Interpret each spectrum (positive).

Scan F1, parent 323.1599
Intense (>50%): 245.128 [C14H17N2O2+],273.123 [C15H17N2O3+],305.149 [C16H21N2O4+],323.161 [C16H23N2O5+ precursor]
Moderate (10-50%): 69.034 [C4H5O+],124.076 [C7H10NO+],131.086 [C10H11+],143.086 [C11H11+],145.102 [C11H13+],157.101 [C12H13+],159.080 [C11H11O+],161.097 [C11H13O+],171.080 [C12H11O+],173.096 [C12H13O+],175.076 [C11H11O2+],179.118 [C10H15N2O+],185.096 [C13H13O+],188.107 [C12H14NO+],189.090,199.076 [C13H11O2+],203.070 [C12H11O3+],203.107 [C13H15O2+],213.091 [C14H13O2+],215.107 [C14H15O2+],217.087 [C13H13O3+],221.093 [C11H13N2O3+],231.103,232.097 [C13H14NO3+],259.099,260.093 [C14H14NO4+],277.115,277.155 [C15H21N2O3+],287.097,291.135 [C15H19N2O4+],305.111,306.099
Annotation: Best ion formula, uncertain: C16H23N2O5+. tR 149 s.

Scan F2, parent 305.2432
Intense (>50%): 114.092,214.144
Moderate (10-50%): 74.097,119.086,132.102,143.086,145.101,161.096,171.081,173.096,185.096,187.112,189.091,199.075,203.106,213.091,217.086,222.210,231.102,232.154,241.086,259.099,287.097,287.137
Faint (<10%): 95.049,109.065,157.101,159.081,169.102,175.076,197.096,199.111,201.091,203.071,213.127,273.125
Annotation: Best ion formula, uncertain: C15H33N2O4+. A better scan would help confirm this. tR 149 s.

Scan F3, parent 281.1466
Intense (>50%): 235.142 [C11H20N2NaO2+],281.148 [C12H22N2NaO4+ precursor]
Moderate (10-50%): 163.085 [C7H12N2NaO+]
Faint (<10%): 95.049 [C6H7O+],105.071 [C8H9+],107.086 [C8H11+],119.086 [C9H11+],121.065 [C8H9O+],121.101 [C9H13+],124.075 [C7H10NO+],133.065 [C9H9O+],133.101 [C10H13+],135.080 [C9H11O+],145.102 [C11H13+],147.080 [C10H11O+],147.116 [C11H15+],149.096 [C10H13O+],161.097 [C11H13O+],171.081,175.076 [C11H11O2+],175.112,177.091 [C11H13O2+],181.131 [C8H18N2NaO+],189.089 [C10H14NaO2+],190.087 [C11H12NO2+],192.102 [C11H14NO2+],203.071,217.087,235.102,235.113,236.126 [C11H19NNaO3+],249.122 [C11H18N2NaO3+],253.152,254.136,263.101,263.139
Annotation: Likely formula C12H22N2O4 ([M+Na]+, ion C12H22N2NaO4+). This ion alone may not settle the call. tR 150 s.

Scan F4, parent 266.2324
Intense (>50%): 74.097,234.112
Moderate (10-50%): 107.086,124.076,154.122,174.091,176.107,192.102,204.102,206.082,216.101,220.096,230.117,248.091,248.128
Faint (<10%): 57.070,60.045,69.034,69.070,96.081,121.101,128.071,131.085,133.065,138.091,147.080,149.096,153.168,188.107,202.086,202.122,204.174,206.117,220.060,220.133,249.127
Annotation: Fragments with one fitting formula: 74.097 C4H12N+, 60.045 C2H6NO+, 57.070 C4H9+. Formula: undetermined. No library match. tR 150 s.

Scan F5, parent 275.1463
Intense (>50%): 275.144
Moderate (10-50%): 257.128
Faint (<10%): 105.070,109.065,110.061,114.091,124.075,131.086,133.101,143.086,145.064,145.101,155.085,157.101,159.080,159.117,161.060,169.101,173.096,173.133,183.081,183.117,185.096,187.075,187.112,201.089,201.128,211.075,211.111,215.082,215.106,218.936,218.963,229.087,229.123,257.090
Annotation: Probably not a sample metabolite as such: calcium adduct ion, CaC11H27N2OS+. tR 150 s.

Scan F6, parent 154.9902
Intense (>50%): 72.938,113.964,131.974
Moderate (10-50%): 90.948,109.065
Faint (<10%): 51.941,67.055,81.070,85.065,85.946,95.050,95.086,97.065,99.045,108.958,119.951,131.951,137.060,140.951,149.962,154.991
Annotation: Reads as inorganic or metal-containing ion. tR 151 s.

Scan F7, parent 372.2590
Intense (>50%): 114.092
Moderate (10-50%): 74.097,89.060 [C4H9O2+],96.081,115.095,133.086 [C6H13O3+],227.175,228.179
Faint (<10%): 57.071 [C4H9+],69.071 [C5H9+],97.065,100.076,110.060,111.044,128.071,129.074,131.118,132.121,164.143,177.112 [C8H17O4+],195.149,206.118,218.954,224.128,241.154,244.202,245.182,245.206,291.087,291.122,327.202,336.109,337.090,355.100,355.228,355.244
Annotation: The ion is C16H38NO8+. A better scan would help confirm this. tR 152 s.

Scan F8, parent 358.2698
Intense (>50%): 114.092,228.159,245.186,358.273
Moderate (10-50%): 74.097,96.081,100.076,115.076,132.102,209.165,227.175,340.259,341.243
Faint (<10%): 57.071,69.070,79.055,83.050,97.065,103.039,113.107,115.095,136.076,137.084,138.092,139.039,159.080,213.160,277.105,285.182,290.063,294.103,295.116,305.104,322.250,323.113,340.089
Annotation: Neutral losses: NH3 to 341.243, H2O to 340.259. Fragments with one fitting formula: 139.039 C7H7O3+, 132.102 C6H14NO2+, 115.076 C6H11O2+, 114.092 C6H12NO+, 113.107 C6H13N2+, 100.076 C5H10NO+, 96.081 C6H10N+, 74.097 C4H12N+, 69.070 C5H9+. Formula: undetermined. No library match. tR 152 s.

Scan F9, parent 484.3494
Intense (>50%): 74.097 [C4H12N+],114.092 [C6H12NO+],227.176 [C12H23N2O2+],484.348 [C24H46N5O5+ precursor]
Moderate (10-50%): 96.081 [C6H10N+],209.165 [C12H21N2O+],219.037,241.155 [C12H21N2O3+],322.247,340.259,357.285,371.264
Faint (<10%): 57.070 [C4H9+],95.918,100.076 [C5H10NO+],113.107 [C6H13N2+],124.075 [C7H10NO+],127.087 [C6H11N2O+],128.071 [C6H10NO2+],131.118 [C6H15N2O+],157.198,244.201,253.083 [C11H13N2O5+],258.180,321.143,354.237,461.487,466.338
Annotation: Best ion formula, uncertain: C24H46N5O5+. tR 153 s.

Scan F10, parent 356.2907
Intense (>50%): 168.175 [C11H22N+],324.265 [C18H34N3O2+]
Moderate (10-50%): 74.097 [C4H12N+],100.112 [C6H14N+],112.112 [C7H14N+],114.092 [C6H12NO+],295.238 [C17H31N2O2+],338.244,356.294 [C19H38N3O3+ precursor]
Faint (<10%): 57.070,69.070,83.086,84.081 [C5H10N+],85.065,96.081,98.097 [C6H12N+],113.108,142.087,166.159 [C11H20N+],209.166 [C12H21N2O+],212.164,215.175,225.159,227.176 [C12H23N2O2+],239.176,256.203 [C13H26N3O2+],320.115,320.233,324.230,338.124
Annotation: Likely formula C19H37N3O3 ([M+H]+, ion C19H38N3O3+). tR 154 s.

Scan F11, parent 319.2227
Intense (>50%): 74.097 [C4H12N+],114.092 [C6H12NO+]
Moderate (10-50%): 57.071 [C4H9+],96.081 [C6H10N+],210.113,228.123,246.134 [C11H20NO5+]
Faint (<10%): 86.060,97.065,114.055 [C5H8NO2+],115.039,115.076,132.102,182.118,185.096,200.128,220.159,273.114,301.111
Annotation: Likely formula C15H27NO5 ([M+NH4]+, ion C15H31N2O5+). tR 156 s.

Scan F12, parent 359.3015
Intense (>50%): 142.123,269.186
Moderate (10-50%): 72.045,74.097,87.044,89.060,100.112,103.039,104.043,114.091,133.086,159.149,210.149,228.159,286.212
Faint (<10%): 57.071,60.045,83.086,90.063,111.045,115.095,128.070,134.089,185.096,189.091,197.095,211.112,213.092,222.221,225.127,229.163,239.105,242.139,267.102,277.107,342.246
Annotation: Fragments with one fitting formula: 159.149 C8H19N2O+, 142.123 C8H16NO+, 133.086 C6H13O3+, 128.070 C6H10NO2+, 114.091 C6H12NO+, 111.045 C6H7O2+, 103.039 C4H7O3+, 100.112 C6H14N+, 89.060 C4H9O2+, 87.044 C4H7O2+, 74.097 C4H12N+, 60.045 C2H6NO+. Possible markers: 89.060 (polyethylene glycol unit). Formula: undetermined. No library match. tR 156 s.

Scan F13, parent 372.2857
Intense (>50%): 96.081 [C6H10N+],114.092 [C6H12NO+]
Moderate (10-50%): 74.097 [C4H12N+],100.076 [C5H10NO+],128.107 [C7H14NO+],195.149 [C11H19N2O+],223.144,241.155 [C12H21N2O3+],242.174,259.201 [C13H27N2O3+],355.221,372.286 [C19H38N3O4+ precursor]
Faint (<10%): 57.070,69.071 [C5H9+],79.055,82.066 [C5H8N+],83.086,110.060,113.107 [C6H13N2+],128.070,132.102 [C6H14NO2+],146.118,154.086 [C8H12NO2+],209.164,219.118,223.180 [C13H23N2O+],224.128,226.191,227.176 [C12H23N2O2+],241.190,242.138,291.086,336.265,354.236,354.280,355.262
Annotation: Likely formula C19H37N3O4 ([M+H]+, ion C19H38N3O4+). tR 157 s.

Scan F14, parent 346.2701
Intense (>50%): 74.097 [C4H12N+],212.128
Moderate (10-50%): 114.091 [C6H12NO+],128.071 [C6H10NO2+],224.129,241.154
Faint (<10%): 57.070 [C4H9+],79.055 [C6H7+],85.065 [C5H9O+],93.070,96.081,100.076 [C5H10NO+],105.070,109.065,111.044 [C6H7O2+],114.055,115.095,137.175,140.071,142.123,182.118,189.093,210.112,223.095,234.866,247.097,251.094,255.133,255.168,265.107,273.182,275.090,293.100,310.920,311.112,319.369
Annotation: Best ion formula, uncertain: C17H36N3O4+. This ion alone may not settle the call. tR 157 s.

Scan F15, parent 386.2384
Intense (>50%): 74.097,103.039 [C4H7O3+]
Moderate (10-50%): 87.045 [C4H7O2+],89.060 [C4H9O2+],110.060,114.092,133.086 [C6H13O3+],305.101,333.096,351.107
Faint (<10%): 57.071 [C4H9+],83.050 [C5H7O+],105.070 [C8H9+],111.045 [C6H7O2+],128.071,133.102 [C10H13+],147.066 [C6H11O4+],171.079,173.095,177.090,189.090 [C12H13O2+],206.117 [C12H16NO2+],208.097 [C11H14NO3+],213.090,215.107,217.085,245.082,259.096,259.133,277.106,304.085,308.116,333.136,341.180,368.132,369.115
Annotation: Best ion formula, uncertain: C16H36NO9+. tR 158 s.

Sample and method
Source given for the study: environmental samples
Instrument: Q Exactive
Material: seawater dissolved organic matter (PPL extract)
Setting: shipboard incubation experiment
Method: LC-MS/MS positive mode, Q Exactive
Dataset: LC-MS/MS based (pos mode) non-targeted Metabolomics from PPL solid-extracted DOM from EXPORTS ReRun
